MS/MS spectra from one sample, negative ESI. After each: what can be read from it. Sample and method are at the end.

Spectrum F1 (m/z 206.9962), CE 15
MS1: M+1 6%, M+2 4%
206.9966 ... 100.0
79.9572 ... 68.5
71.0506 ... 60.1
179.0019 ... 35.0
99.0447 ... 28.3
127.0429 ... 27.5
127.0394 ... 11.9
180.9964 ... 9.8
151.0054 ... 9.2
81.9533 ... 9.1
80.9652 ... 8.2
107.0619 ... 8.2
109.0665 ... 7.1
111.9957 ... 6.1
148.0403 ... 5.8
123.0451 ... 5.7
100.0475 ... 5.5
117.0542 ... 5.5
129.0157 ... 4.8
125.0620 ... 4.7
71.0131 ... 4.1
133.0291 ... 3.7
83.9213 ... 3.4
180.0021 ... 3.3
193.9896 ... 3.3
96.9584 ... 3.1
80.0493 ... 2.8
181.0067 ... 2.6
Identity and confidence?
Ion C6H7O6S-, likely [M-H]- of C6H8O6S; structure open. Eluted at 2.0 min.
Assigned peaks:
- 71.0131 = C3H3O2-
- 71.0506 = C4H7O-
- 80.9652 = HO3S-
- 99.0447 = C5H7O2-
- 127.0394 = C6H7O3- loss of SO3
- 179.0019 = C5H7O5S- loss of CO
- 206.9966 = precursor
Chance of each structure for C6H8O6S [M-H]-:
- furaneol sulfate, CC1=C(OS(=O)(=O)O)C(=O)C(C)O1 (0.14)
- 4.5-Dimethyl-3-hydroxy-2,5-dihydrofuran-2-one sulfate, CC1=C(OS(=O)(=O)O)C(=O)OC1C (0.10)
- something else (0.76)

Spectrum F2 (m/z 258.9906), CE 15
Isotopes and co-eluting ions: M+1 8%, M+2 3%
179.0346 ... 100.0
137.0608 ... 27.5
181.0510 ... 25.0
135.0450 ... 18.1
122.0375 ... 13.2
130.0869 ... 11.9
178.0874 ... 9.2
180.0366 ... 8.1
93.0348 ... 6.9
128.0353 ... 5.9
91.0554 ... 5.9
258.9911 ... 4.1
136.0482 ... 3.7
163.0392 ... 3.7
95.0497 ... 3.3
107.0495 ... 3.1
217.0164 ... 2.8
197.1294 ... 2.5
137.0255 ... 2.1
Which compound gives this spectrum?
Ion C9H7O7S-, likely [M-H]- of C9H8O7S; structure open. Eluted at 2.1 min.
Assigned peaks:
- 91.0554 = C7H7-
- 93.0348 = C6H5O-
- 135.0450 = C8H7O2-
- 179.0346 = C9H7O4- loss of SO3
- 258.9911 = precursor

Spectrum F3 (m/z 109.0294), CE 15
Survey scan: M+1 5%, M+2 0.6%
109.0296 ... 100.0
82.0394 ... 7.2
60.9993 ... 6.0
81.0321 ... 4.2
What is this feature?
Ion formula probably C6H5O2-. May be an in-source fragment. Eluted at 2.2 min.

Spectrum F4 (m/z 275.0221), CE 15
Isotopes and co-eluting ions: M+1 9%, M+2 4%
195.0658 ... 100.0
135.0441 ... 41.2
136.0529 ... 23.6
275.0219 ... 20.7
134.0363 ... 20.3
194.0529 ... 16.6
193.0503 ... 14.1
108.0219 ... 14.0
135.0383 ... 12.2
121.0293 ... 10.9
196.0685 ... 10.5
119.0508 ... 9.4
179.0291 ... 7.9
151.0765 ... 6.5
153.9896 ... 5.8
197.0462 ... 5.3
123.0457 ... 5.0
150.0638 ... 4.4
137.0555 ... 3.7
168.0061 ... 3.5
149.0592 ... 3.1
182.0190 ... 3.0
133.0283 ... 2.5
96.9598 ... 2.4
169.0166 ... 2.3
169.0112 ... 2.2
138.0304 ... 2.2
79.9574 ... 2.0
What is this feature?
Likely Dihydro-ferulic acid sulfate, COc1cc(CCC(=O)O)ccc1OS(=O)(=O)O or a close isomer (C10H12O7S, [M-H]-). Likely class: Phenylpropanoic acids. Eluted at 2.3 min.
Assigned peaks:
- 119.0508 = C8H7O-
- 121.0293 = C7H5O2-
- 123.0457 = C7H7O2-
- 135.0441 = C8H7O2-
- 151.0765 = C9H11O2-
- 193.0503 = C10H9O4- loss of H2O3S
- 195.0658 = C10H11O4- loss of SO3
- 197.0462 = C9H9O5- loss of CH2O2S
- 275.0219 = precursor
Chance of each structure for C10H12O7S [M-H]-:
- Dihydro-ferulic acid sulfate, COc1cc(CCC(=O)O)ccc1OS(=O)(=O)O (0.24)
- COc1ccc(CCC(=O)O)cc1OS(=O)(=O)O (0.09)
- something else (0.67)

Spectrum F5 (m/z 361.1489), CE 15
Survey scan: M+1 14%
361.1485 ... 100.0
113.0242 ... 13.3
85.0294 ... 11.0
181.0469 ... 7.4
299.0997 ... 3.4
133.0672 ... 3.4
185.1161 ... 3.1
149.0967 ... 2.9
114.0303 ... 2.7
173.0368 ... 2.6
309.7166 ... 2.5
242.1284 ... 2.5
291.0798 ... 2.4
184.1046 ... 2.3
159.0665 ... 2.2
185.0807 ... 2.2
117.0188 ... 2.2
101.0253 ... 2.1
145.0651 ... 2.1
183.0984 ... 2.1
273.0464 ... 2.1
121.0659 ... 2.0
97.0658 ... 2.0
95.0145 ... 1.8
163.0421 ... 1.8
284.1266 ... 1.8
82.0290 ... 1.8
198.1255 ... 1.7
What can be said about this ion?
Ion formula probably C16H25O9-. Eluted at 2.4 min.
Assigned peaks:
- 85.0294 = C4H5O2-
- 95.0145 = C5H3O2-
- 97.0658 = C6H9O-
- 101.0253 = C4H5O3-
- 113.0242 = C5H5O3-
- 117.0188 = C4H5O4-
- 121.0659 = C8H9O-
- 133.0672 = C9H9O-
- 145.0651 = C10H9O-
- 149.0967 = C10H13O-
- 159.0665 = C7H11O4-
- 185.0807 = C9H13O4-
- 361.1485 = precursor

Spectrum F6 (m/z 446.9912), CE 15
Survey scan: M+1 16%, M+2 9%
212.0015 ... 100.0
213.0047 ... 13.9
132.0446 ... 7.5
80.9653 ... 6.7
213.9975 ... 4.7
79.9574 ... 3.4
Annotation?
Ranked ion formulas (unconfirmed): C13H11N4O10S2-, score 0.09. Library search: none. Eluted at 2.4 min.

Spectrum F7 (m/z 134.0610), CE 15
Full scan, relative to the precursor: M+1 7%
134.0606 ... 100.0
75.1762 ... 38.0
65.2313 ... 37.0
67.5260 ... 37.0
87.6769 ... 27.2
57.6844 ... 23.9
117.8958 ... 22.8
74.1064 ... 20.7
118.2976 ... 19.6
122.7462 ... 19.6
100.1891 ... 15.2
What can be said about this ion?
Ion formula C8H8NO-; adduct and structure open. May be an in-source fragment. Some main peaks are unassigned, so the spectrum may be mixed. Eluted at 2.5 min.

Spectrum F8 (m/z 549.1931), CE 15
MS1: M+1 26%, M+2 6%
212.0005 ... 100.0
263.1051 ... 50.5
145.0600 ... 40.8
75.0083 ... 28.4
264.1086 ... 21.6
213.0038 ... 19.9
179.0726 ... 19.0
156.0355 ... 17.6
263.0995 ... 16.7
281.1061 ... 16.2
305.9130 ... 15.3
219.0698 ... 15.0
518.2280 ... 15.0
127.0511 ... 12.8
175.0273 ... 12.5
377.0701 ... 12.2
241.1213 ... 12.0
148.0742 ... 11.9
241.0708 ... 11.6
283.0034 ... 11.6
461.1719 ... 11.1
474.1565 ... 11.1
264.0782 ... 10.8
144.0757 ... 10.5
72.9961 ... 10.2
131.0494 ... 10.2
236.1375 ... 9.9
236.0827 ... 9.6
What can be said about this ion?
No confident formula. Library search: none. Eluted at 2.5 min.

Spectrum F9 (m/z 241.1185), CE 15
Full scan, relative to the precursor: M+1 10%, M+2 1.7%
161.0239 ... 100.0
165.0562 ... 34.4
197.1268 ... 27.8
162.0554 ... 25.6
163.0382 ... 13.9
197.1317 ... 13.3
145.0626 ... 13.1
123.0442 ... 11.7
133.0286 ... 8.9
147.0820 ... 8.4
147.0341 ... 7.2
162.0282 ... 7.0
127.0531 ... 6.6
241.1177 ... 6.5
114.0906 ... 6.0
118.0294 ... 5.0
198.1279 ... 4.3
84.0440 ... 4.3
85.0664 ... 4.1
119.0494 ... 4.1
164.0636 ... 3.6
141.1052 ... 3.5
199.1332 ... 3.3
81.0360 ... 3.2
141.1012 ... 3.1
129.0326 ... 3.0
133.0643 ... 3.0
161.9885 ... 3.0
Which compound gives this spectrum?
Ion formula C11H17N2O4-; adduct and structure open. A better scan would help confirm this. Eluted at 2.6 min.

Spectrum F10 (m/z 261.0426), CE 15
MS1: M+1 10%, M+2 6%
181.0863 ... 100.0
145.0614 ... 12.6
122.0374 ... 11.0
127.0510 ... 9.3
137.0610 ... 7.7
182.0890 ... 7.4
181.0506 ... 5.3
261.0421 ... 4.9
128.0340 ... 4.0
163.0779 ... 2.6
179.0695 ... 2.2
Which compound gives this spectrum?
Ion C10H13O6S-, likely [M-H]- of C10H14O6S; structure open. Likely class: Organic sulfuric acids and derivatives. Eluted at 2.6 min.
Assigned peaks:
- 137.0610 = C8H9O2-
- 181.0506 = C9H9O4- loss of CH4O2S
- 181.0863 = C10H13O3- loss of SO3
- 261.0421 = precursor

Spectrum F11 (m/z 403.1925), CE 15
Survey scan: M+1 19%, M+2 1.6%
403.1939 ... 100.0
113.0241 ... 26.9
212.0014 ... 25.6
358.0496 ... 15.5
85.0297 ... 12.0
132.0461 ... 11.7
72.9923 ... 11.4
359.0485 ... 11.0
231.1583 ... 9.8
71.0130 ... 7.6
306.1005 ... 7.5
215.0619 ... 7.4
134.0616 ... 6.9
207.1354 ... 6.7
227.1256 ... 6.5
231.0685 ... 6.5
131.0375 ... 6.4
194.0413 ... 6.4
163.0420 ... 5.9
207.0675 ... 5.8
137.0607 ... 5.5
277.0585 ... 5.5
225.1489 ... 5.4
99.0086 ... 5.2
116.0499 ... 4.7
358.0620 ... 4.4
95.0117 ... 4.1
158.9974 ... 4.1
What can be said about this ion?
No confident formula. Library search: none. Eluted at 2.6 min.

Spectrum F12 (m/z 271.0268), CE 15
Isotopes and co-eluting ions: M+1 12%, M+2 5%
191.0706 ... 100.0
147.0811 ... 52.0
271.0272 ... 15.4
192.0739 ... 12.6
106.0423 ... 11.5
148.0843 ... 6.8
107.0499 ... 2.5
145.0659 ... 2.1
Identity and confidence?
Ion formula probably C11H11O6S-. A better scan would help confirm this. Eluted at 2.7 min.
Assigned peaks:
- 147.0811 = C10H11O-
- 191.0706 = C11H11O3- loss of SO3
- 271.0272 = precursor

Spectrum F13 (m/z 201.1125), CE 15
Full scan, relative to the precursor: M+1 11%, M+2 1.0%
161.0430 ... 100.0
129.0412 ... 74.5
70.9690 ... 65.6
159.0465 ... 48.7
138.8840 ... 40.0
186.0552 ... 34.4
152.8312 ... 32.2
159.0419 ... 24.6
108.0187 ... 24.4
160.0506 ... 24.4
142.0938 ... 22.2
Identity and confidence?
Ion formula probably C10H17O4-. Some main peaks are unassigned, so the spectrum may be mixed. Eluted at 2.8 min.

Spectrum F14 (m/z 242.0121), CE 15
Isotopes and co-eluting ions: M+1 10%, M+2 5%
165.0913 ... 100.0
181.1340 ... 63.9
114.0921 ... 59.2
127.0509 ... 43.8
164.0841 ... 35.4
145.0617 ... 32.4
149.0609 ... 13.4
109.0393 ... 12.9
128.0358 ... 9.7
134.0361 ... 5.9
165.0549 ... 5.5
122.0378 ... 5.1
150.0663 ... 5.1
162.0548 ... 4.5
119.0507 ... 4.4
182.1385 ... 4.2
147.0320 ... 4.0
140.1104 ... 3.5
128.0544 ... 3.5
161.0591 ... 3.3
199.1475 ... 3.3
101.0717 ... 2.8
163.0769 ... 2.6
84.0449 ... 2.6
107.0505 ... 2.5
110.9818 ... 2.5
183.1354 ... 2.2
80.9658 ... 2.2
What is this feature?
Ion formula C9H8NO5S-; adduct and structure open. A better scan would help confirm this. Some main peaks are unassigned, so the spectrum may be mixed. Eluted at 2.8 min.

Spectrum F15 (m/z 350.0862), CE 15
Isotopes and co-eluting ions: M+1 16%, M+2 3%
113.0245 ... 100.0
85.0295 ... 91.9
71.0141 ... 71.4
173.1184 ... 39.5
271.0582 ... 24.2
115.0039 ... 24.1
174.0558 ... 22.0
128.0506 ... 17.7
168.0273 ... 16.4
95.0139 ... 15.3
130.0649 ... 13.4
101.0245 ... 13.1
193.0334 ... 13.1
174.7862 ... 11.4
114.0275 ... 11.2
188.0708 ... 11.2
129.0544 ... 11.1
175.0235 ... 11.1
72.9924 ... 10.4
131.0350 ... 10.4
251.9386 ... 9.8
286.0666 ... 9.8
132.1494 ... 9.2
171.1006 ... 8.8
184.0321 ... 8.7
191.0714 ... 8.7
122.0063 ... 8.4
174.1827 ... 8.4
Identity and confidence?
Ion formula probably C16H16NO8-. A better scan would help confirm this. Eluted at 2.8 min.
Assigned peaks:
- 71.0141 = C3H3O2-
- 72.9924 = C2HO3-
- 85.0295 = C4H5O2-
- 95.0139 = C5H3O2-
- 101.0245 = C4H5O3-
- 113.0245 = C5H5O3-
- 115.0039 = C4H3O4-
- 128.0506 = C9H6N-
- 129.0544 = C6H9O3-
- 130.0649 = C9H8N-
- 131.0350 = C5H7O4-
- 174.0558 = C10H8NO2-
- 175.0235 = C6H7O6-
- 188.0708 = C11H10NO2-
- 191.0714 = C11H11O3-
Chance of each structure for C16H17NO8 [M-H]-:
- Cc1cc(=O)c2ccccc2n1OC1OC(C(=O)O)C(O)C(O)C1O (0.05)
- Indolylacetylglucuronide, O=C(Cc1c[nH]c2ccccc12)OC1OC(C(=O)O)C(O)C(O)C1O (0.04)
- O=C(O)C1OC(OC2C(=NO)C=Cc3ccccc32)C(O)C(O)C1O (0.03)
- something else (0.88)

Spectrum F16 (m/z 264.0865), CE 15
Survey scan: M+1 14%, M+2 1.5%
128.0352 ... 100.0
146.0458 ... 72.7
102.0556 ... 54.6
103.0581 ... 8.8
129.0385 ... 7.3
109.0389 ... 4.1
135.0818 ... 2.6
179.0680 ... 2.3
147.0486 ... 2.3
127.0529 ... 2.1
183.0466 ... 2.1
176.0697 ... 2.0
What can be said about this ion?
[M-H]- of C13H15NO5, probably N-Phenylacetylglutamic acid, O=C(O)CCC(NC(=O)Cc1ccccc1)C(=O)O. Likely class: Carboxylic acids and derivatives. A better scan would help confirm this. Eluted at 2.8 min.
Assigned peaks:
- 102.0556 = C4H8NO2-
- 128.0352 = C5H6NO3-
- 146.0458 = C5H8NO4- from *NC(CCC(=O)O)C(=O)O
Chance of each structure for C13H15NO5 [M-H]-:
- N-Phenylacetylglutamic acid, O=C(O)CCC(NC(=O)Cc1ccccc1)C(=O)O (0.86)
- something else (0.14)

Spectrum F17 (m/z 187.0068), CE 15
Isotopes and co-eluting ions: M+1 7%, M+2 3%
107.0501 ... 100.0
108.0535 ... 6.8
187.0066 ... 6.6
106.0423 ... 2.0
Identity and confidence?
[M-H]- of C7H8O4S, probably p-Cresol sulfate, Cc1ccc(OS(=O)(=O)O)cc1. Likely class: Organic sulfuric acids and derivatives. Eluted at 2.9 min.
Assigned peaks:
- 107.0501 = C7H7O- from *Oc1ccc(C)cc1
- 187.0066 = precursor
Chance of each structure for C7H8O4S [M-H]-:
- p-Cresol sulfate, Cc1ccc(OS(=O)(=O)O)cc1 (0.72)
- o-cresol sulfate, Cc1ccccc1OS(=O)(=O)O (0.05)
- something else (0.23)

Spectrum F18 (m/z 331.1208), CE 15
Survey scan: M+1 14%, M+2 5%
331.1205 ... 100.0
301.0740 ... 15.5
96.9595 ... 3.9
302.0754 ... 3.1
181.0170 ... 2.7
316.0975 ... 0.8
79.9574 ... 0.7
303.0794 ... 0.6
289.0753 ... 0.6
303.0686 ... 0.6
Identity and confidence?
Ranked ion formulas (unconfirmed): C15H23O6S-, score 0.42. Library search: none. Eluted at 2.9 min.

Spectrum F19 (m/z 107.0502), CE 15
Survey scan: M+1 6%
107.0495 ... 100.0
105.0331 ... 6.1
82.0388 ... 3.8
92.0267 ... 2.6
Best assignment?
Ion formula C7H7O-; adduct and structure open. A better scan would help confirm this. Eluted at 2.9 min.

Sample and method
Mass spectrometer: Waters SYNAPT G2-S
